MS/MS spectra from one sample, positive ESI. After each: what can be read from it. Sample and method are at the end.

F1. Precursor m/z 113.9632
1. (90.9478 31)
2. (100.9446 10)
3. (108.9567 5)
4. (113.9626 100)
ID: Reads as inorganic or metal-containing ion. Eluted at 3.5 min.

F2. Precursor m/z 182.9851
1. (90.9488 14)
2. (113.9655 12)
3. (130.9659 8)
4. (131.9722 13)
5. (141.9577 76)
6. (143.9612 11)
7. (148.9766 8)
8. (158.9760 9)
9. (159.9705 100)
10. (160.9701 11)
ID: Reads as inorganic or metal-containing ion. Eluted at 0.9 min.

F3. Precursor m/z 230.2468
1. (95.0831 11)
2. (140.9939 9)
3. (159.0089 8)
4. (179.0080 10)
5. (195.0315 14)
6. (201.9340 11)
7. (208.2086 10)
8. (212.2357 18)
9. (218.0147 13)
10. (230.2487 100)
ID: Ion formula C14H32NO+; adduct and structure open. This scan alone may not settle the call. Eluted at 5.4 min.

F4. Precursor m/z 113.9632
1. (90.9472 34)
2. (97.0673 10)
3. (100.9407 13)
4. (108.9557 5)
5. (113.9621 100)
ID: Reads as inorganic or metal-containing ion. Eluted at 3.1 min.

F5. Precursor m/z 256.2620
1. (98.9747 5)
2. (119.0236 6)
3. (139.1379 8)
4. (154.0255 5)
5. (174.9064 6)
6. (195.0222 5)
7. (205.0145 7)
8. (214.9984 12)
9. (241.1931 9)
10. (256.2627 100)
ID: Tentative composition C16H34NO+. This scan alone may not settle the call. Eluted at 9.1 min.

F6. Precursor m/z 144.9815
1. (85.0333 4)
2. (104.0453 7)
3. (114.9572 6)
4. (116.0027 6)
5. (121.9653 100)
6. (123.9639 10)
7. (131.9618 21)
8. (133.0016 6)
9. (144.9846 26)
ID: Reads as inorganic or metal-containing ion. Eluted at 9.2 min.

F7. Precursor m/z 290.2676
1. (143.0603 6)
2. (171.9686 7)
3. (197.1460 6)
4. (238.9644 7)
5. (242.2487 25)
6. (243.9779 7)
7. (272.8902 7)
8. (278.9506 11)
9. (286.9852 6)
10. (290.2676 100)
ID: Tentative composition C16H36NO3+. This scan alone may not settle the call. Eluted at 5.5 min.

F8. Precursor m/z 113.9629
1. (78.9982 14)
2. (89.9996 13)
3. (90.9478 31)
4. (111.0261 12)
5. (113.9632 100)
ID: Reads as inorganic or metal-containing ion. This scan alone may not settle the call. Eluted at 5.5 min.

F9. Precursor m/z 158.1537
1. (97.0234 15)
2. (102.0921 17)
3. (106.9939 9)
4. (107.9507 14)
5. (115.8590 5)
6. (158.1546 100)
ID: Ion C9H20NO+, likely [M+H]+ of C9H19NO; structure open. Eluted at 4.6 min.

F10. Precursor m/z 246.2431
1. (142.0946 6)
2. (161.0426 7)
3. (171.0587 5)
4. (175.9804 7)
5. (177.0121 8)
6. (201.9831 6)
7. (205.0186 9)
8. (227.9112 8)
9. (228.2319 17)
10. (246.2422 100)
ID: Tentative composition C14H32NO2+. Eluted at 4.2 min.

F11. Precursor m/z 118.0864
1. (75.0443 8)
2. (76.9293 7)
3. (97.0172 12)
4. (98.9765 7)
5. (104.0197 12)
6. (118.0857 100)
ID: Ion formula C5H12NO2+; adduct and structure open. Eluted at 5.0 min.

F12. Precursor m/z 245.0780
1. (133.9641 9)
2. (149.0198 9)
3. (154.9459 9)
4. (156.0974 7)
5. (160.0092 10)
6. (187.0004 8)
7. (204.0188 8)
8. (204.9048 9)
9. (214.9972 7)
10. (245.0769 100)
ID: Tentative composition C12H14NaO4+. This scan alone may not settle the call. Eluted at 5.1 min.

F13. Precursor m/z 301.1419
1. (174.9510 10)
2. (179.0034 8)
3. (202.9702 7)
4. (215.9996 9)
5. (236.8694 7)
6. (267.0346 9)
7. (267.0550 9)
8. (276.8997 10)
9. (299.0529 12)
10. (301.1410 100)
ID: Tentative composition C16H22NaO4+. This scan alone may not settle the call. Eluted at 7.8 min.

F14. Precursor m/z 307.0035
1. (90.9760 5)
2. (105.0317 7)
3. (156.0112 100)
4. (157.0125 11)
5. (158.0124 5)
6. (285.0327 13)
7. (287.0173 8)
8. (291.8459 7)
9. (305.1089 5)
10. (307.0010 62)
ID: [M+Na]+ of C10H9ClN4O2S, probably Sulfachloropyridazine, Nc1ccc(S(=O)(=O)Nc2ccc(Cl)nn2)cc1. Class: Benzene and substituted derivatives. This ion alone may not settle the call. Eluted at 2.2 min.
Peak assignments: m/z 156.0112 C6H6NO2S+ (piece *S(=O)(=O)c1ccc(N)cc1); m/z 307.0010 precursor

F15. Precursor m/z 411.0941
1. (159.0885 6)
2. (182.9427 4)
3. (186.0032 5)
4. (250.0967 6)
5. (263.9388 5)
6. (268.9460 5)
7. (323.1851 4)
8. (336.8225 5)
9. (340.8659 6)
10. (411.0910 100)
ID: Tentative composition C22H16N2NaO5+. This scan alone may not settle the call. Eluted at 8.0 min.

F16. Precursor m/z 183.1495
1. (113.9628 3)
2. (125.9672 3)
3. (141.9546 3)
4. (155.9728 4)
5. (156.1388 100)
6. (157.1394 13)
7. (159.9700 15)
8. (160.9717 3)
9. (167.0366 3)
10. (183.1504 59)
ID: Mass differences fit HCN to 156.1388. Candidate ion formulas, none certain: C10H19N2O+ (score 0.17, explains 31%). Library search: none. Eluted at 2.9 min.

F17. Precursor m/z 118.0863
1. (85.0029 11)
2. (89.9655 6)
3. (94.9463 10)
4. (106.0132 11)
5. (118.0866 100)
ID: Ion formula C5H12NO2+; adduct and structure open. Eluted at 9.1 min.

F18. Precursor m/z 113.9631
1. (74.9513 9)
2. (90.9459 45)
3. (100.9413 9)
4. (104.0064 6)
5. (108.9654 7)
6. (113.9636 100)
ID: Reads as inorganic or metal-containing ion. This scan alone may not settle the call. Eluted at 2.3 min.

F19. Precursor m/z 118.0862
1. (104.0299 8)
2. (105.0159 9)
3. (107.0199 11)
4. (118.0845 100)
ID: Ion formula C5H12NO2+; adduct and structure open. Eluted at 5.9 min.

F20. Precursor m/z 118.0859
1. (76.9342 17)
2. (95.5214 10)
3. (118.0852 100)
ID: Tentative composition C5H12NO2+. This scan alone may not settle the call. Eluted at 7.3 min.

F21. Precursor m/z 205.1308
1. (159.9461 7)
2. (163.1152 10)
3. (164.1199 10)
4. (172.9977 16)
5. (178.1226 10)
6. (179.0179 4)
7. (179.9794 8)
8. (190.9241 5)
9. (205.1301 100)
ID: Tentative composition C10H18N2NaO+. This scan alone may not settle the call. Eluted at 2.8 min.

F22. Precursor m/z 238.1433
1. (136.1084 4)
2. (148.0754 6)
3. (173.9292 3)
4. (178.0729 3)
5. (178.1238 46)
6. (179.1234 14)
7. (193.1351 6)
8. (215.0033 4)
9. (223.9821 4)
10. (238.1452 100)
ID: Tentative composition C13H20NO3+. Eluted at 4.7 min.

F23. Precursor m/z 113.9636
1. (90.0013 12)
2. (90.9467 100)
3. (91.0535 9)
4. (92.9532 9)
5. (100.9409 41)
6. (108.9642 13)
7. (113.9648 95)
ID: Reads as inorganic or metal-containing ion. Eluted at 2.0 min.

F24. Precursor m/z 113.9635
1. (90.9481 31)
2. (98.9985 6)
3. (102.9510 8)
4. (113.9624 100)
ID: Reads as inorganic or metal-containing ion. This scan alone may not settle the call. Eluted at 1.4 min.

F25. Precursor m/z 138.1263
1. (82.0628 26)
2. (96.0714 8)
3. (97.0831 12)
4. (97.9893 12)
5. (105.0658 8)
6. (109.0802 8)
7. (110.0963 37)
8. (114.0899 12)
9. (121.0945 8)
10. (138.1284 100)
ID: Mass differences fit C4H8 to 82.0628. Formula: undetermined. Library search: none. Eluted at 5.1 min.

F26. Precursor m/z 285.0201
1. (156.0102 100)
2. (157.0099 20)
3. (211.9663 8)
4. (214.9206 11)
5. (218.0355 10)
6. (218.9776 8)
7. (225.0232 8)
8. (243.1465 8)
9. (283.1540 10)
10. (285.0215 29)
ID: Tentatively Sulfaclozine, Nc1ccc(S(=O)(=O)Nc2cncc(Cl)n2)cc1 (C10H9ClN4O2S, [M+H]+). Eluted at 2.0 min.
Structure candidates for C10H9ClN4O2S [M+H]+, most likely first: 0.57 Sulfaclozine, Nc1ccc(S(=O)(=O)Nc2cncc(Cl)n2)cc1; 0.29 Sulfachloropyridazine, Nc1ccc(S(=O)(=O)Nc2ccc(Cl)nn2)cc1; 0.14 something else
Peak assignments: m/z 156.0102 C6H6NO2S+; m/z 211.9663 C7H3ClN3OS+ (loss of C3H7NO); m/z 285.0215 precursor

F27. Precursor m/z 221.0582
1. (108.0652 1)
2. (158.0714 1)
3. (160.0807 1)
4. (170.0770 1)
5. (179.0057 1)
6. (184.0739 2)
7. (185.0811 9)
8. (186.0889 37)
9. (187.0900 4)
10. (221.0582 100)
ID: Ion C10H10ClN4+, likely [M+H]+ of C10H9ClN4; structure open. This scan alone may not settle the call. Eluted at 1.3 min.
Peak assignments: m/z 185.0811 C10H9N4+ (loss of HCl); m/z 221.0582 precursor

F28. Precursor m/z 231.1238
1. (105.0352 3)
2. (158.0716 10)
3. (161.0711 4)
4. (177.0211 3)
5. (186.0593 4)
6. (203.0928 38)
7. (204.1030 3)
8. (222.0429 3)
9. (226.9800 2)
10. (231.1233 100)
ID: Tentative composition C12H15N4O+. Eluted at 1.7 min.
Peak assignments: m/z 158.0716 C9H8N3+ (loss of C3H7NO); m/z 161.0711 C9H9N2O+ (loss of C3H6N2); m/z 203.0928 C10H11N4O+ (loss of C2H4); m/z 231.1233 precursor

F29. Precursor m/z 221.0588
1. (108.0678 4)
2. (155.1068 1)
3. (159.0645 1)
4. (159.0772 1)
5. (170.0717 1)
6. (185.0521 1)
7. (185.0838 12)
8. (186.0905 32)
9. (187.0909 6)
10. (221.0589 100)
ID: Ion C10H10ClN4+, likely [M+H]+ of C10H9ClN4; structure open. This scan alone may not settle the call. Eluted at 0.3 min.

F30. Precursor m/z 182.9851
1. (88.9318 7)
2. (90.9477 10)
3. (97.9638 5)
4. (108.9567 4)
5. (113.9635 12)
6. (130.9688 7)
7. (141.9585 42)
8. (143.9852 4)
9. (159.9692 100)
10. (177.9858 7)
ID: Reads as inorganic or metal-containing ion. Eluted at 0.3 min.

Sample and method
Mass spectrometer: maXis 4G
Run type: blank
Title: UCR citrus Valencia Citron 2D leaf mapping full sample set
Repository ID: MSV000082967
